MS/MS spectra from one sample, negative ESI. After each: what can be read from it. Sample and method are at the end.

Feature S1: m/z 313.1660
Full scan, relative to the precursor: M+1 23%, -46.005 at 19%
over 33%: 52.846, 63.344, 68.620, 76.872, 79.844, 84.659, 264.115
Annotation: Best ion formula, uncertain: C16H25O6-. Another ion of the same compound would help confirm this. Some main peaks are unassigned, so the spectrum may be mixed. Elutes at 11.8 min. Energy setting: 40.

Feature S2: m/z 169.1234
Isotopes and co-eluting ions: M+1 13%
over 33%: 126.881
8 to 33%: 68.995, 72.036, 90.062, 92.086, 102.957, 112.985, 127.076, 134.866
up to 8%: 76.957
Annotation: Mass differences fit C3H6 to 127.076. Elutes at 12.2 min. Energy setting: 40.

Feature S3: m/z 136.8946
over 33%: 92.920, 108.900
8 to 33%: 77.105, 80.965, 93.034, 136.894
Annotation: Reads as inorganic or metal-containing ion. Estimated probability 0.80. The spectrum may be mixed. Elutes at 12.0 min. Energy setting: 40.

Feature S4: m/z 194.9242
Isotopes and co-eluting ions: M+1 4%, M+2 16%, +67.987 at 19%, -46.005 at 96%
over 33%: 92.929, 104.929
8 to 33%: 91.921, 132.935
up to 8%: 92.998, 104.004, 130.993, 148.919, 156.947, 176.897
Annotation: Reads as inorganic or metal-containing ion. Estimated probability 0.80. Elutes at 12.3 min. Energy setting: 40.

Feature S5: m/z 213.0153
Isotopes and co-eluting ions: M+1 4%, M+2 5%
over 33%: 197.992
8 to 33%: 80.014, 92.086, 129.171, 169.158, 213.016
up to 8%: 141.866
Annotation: Ion C7H5N2O6-, likely [M-H]- of C7H6N2O6; structure open. This scan alone may not settle the call. Estimated probability 0.83. Elutes at 11.9 min. Energy setting: 40.
Chance of each structure for C7H6N2O6 [M-H]-: 2-Methoxy-4,6-dinitrophenol, COc1cc([N+](=O)[O-])cc([N+](=O)[O-])c1O (0.06); COc1cc([N+](=O)[O-])c(O)cc1[N+](=O)[O-] (in silico) (0.06); 3,5-dinitroguaiacol, COc1c(O)cc([N+](=O)[O-])cc1[N+](=O)[O-] (0.04); none of these (0.84)
Fragment ions: m/z 213.016 C7H5N2O6- (precursor); m/z 80.014 C4H2NO-

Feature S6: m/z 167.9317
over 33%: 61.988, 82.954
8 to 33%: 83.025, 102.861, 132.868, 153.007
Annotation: Reads as inorganic or metal-containing ion. Estimated probability 0.80. The spectrum may be mixed. Elutes at 12.2 min. Energy setting: 40.

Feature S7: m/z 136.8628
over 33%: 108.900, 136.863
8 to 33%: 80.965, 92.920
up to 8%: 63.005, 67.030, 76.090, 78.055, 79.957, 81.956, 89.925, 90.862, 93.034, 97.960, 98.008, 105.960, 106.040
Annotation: Reads as inorganic or metal-containing ion. Estimated probability 0.80. Elutes at 12.2 min. Energy setting: 40.

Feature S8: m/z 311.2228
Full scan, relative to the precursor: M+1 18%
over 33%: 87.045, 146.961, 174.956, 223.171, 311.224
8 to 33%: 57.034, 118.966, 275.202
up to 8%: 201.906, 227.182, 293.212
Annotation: A weak lead: FA 18:2;O2, C18H32O4, [M-H]-. Estimated probability 0.57. Elutes at 11.9 min. Energy setting: 40.
Fragment ions: m/z 311.224 C18H31O4- (precursor); m/z 293.212 C18H29O3- (H2O lost); m/z 275.202 C18H27O2- (2 H2O lost); m/z 223.171 C14H23O2- (C4H8O2 lost); m/z 87.045 C4H7O2-; m/z 57.034 C3H5O-

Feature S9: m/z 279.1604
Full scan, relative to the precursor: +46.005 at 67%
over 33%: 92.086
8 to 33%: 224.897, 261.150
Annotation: Best ion formula, uncertain: C16H23O4-. Some main peaks are unassigned, so the spectrum may be mixed. Elutes at 12.1 min. Energy setting: 40.

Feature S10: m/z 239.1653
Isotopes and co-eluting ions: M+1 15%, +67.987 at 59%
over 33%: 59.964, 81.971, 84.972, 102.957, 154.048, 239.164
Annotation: The ion is C14H23O3-. Another ion of the same compound would help confirm this. Some main peaks are unassigned, so the spectrum may be mixed. Elutes at 11.9 min. Energy setting: 40.

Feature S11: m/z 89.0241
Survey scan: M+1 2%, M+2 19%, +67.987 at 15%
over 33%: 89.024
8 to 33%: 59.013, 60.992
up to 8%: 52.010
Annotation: Best ion formula, uncertain: C3H5O3-. Estimated probability 0.54. Elutes at 11.8 min. Energy setting: 40.
Chance of each structure for C3H6O3 [M-H]-: Methoxyacetic acid, COCC(=O)O (0.15); none of these (0.85)
Fragment ions: m/z 89.024 C3H5O3- (precursor); m/z 60.992 CHO3- (C2H4 lost); m/z 59.013 C2H3O2- (CH2O lost)

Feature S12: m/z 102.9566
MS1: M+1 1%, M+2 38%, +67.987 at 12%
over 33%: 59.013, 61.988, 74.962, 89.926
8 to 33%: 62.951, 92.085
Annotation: Reads as inorganic or metal-containing ion. This scan alone may not settle the call. Estimated probability 0.78. Elutes at 12.0 min. Energy setting: 40.

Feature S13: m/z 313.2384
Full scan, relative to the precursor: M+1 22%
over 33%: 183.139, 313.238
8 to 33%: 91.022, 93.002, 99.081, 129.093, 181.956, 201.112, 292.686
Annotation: A weak lead: FA 18:1;O2, C18H34O4, [M-H]-. Estimated probability 0.69. Elutes at 12.3 min. Energy setting: 40.
Fragment ions: m/z 313.238 C18H33O4- (precursor); m/z 201.112 C10H17O4-; m/z 183.139 C11H19O2-; m/z 129.093 C7H13O2-; m/z 99.081 C6H11O-

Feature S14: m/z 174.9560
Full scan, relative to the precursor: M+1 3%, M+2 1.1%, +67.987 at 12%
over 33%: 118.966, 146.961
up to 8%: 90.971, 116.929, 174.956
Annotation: Likely calcium adduct ion: CaC3H3O6-. Estimated probability 0.89. Elutes at 12.3 min. Energy setting: 40.

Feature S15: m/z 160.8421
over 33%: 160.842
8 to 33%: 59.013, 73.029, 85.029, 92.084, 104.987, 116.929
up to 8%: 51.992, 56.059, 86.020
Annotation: No confident match or formula. Elutes at 12.1 min. Energy setting: 40.

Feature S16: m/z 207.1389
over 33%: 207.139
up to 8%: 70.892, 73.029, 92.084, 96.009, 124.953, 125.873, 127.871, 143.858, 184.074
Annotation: Best ion formula, uncertain: C13H19O2-. The spectrum may be mixed. Elutes at 12.2 min. Energy setting: 40.

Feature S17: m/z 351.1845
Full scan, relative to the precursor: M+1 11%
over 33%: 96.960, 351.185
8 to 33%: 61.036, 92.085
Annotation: Best ion formula, uncertain: C16H31O6S-. Estimated probability 0.56. Elutes at 11.8 min. Energy setting: 40.
Chance of each structure for C16H32O6S [M-H]-: dodecyl 3-sulfooxybutanoate, CCCCCCCCCCCCOC(=O)CC(C)OS(=O)(=O)O (0.28); none of these (0.72)
Fragment ions: m/z 351.185 C16H31O6S- (precursor); m/z 96.960 HO4S-

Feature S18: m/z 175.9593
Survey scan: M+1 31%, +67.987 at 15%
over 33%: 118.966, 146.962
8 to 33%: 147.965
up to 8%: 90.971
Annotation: Reads as inorganic or metal-containing ion. Estimated probability 0.80. Elutes at 12.1 min. Energy setting: 40.

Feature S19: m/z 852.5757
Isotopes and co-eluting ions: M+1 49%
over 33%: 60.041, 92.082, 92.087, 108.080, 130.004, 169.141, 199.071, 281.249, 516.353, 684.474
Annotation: Best ion formula, uncertain: C47H83NO10P-. Some main peaks are unassigned, so the spectrum may be mixed. Elutes at 11.9 min. Energy setting: 40.

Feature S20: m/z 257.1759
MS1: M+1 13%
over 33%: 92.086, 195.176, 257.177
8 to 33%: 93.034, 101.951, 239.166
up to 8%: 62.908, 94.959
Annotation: Ion C14H25O4-, likely [M-H]- of C14H26O4; structure open. Class: Fatty Acyls. Estimated probability 0.99. Elutes at 12.0 min. Energy setting: 40.
Chance of each structure for C14H26O4 [M-H]-: Tetradecanedioic acid, O=C(O)CCCCCCCCCCCCC(=O)O (0.30); 3,7-dimethyldodecanedioic acid, CC(CCCCC(=O)O)CCCC(C)CC(=O)O (0.05); none of these (0.65)
Fragment ions: m/z 257.177 C14H25O4- (precursor); m/z 239.166 C14H23O3- (H2O lost); m/z 195.176 C13H23O- (CH2O3 lost); m/z 93.034 C6H5O-

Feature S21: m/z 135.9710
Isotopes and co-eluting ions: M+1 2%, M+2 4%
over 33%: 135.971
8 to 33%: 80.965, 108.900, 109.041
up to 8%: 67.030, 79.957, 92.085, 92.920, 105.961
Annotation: Ion C2H2NO4S-, likely [M-H]- of C2H3NO4S; structure open. Elutes at 12.0 min. Energy setting: 40.

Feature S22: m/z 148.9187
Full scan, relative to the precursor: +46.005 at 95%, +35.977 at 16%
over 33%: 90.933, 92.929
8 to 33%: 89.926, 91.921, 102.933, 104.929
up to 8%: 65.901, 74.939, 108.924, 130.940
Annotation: Reads as inorganic or metal-containing ion. Estimated probability 0.80. Elutes at 12.0 min. Energy setting: 40.

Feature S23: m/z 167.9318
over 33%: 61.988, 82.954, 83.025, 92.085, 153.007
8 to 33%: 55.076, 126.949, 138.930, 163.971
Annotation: Reads as inorganic or metal-containing ion. Estimated probability 0.80. The spectrum may be mixed. Elutes at 11.8 min. Energy setting: 40.

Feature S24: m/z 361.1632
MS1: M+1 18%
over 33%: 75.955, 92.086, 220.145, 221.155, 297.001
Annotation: The ion is C18H26NaO6-. Another ion of the same compound would help confirm this. Elutes at 12.2 min. Energy setting: 40.

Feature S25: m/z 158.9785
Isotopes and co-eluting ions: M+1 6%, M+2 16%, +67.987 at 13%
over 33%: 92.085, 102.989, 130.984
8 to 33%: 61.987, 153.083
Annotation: Likely magnesium adduct ion: MgC3H3O6-. This scan alone may not settle the call. Estimated probability 0.84. Elutes at 12.2 min. Energy setting: 40.

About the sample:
Organism: Canis lupus familiaris
Mass spectrometer: Thermo Q Exactive Orbitrap
Sample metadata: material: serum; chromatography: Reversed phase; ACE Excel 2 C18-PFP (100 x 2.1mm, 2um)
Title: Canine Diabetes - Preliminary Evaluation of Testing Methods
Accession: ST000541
